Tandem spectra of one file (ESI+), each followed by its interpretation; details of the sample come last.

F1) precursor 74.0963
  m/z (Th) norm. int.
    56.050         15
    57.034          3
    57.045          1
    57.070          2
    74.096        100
Tentative composition C4H12N+. Retention time: 339 s.

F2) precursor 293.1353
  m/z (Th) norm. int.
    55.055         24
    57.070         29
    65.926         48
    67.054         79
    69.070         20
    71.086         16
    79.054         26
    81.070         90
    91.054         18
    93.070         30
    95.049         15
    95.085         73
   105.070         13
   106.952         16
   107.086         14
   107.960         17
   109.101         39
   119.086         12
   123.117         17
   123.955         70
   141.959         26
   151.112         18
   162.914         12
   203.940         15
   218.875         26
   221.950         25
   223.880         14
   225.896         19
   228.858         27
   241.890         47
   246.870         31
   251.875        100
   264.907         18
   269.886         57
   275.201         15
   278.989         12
Tentative composition C14H22NaO5+. The call may need more than this one scan. Retention time: 341 s.

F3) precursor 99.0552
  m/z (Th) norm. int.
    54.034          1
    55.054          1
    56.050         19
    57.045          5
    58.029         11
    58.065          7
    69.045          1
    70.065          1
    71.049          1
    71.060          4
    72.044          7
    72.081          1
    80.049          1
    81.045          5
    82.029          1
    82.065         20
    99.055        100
The ion is C4H7N2O+. Confidence 1.00. Retention time: 334 s.
Assigned peaks: m/z 99.055 C4H7N2O+ precursor; m/z 82.029 C4H4NO+ (NH3 lost); m/z 81.045 C4H5N2+ (H2O lost); m/z 72.044 C3H6NO+ (HCN lost); m/z 71.060 C3H7N2+ (CO lost); m/z 58.029 C2H4NO+ (C2H3N lost); m/z 57.045 C2H5N2+ (C2H2O lost); m/z 56.050 C3H6N+ (HNCO lost)

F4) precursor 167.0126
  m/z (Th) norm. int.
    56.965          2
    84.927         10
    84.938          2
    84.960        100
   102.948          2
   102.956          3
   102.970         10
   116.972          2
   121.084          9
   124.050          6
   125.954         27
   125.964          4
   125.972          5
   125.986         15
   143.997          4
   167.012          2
Likely inorganic or metal-containing ion. Confidence 0.80. Retention time: 341 s.

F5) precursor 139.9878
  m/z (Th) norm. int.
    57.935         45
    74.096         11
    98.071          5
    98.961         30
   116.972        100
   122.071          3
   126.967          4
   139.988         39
Reads as nickel adduct ion (NiC4H6N2+). Confidence 0.60. Retention time: 337 s.

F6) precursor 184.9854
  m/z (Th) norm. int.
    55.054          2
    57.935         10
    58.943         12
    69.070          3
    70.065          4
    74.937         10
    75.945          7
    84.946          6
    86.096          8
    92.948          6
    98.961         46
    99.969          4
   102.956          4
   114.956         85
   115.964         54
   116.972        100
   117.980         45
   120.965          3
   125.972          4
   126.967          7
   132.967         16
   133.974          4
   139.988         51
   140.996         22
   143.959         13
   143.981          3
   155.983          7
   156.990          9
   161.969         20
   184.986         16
Likely inorganic or metal-containing ion. Confidence 0.80. Retention time: 335 s.

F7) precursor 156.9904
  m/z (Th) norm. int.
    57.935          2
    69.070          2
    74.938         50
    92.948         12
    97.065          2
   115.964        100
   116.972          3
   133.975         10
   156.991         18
Likely inorganic or metal-containing ion. Confidence 0.80. Retention time: 338 s.

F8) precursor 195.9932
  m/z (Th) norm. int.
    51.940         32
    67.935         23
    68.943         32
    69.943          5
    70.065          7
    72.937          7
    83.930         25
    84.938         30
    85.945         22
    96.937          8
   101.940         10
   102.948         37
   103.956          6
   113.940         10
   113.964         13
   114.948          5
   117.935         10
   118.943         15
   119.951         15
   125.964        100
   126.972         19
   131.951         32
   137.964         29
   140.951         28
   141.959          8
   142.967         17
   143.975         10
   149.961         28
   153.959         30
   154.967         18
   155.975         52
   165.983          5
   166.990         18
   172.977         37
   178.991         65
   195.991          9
Likely inorganic or metal-containing ion. Confidence 0.80. Retention time: 339 s.

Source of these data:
Source: Mus musculus
MS platform: Q Exactive
Time: 12 days
Method: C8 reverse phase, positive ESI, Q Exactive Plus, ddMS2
Health: Chagas disease (infected)
Stomach position: right
Material: stomach tissue
Project: Mice GIMap Stomach Positive
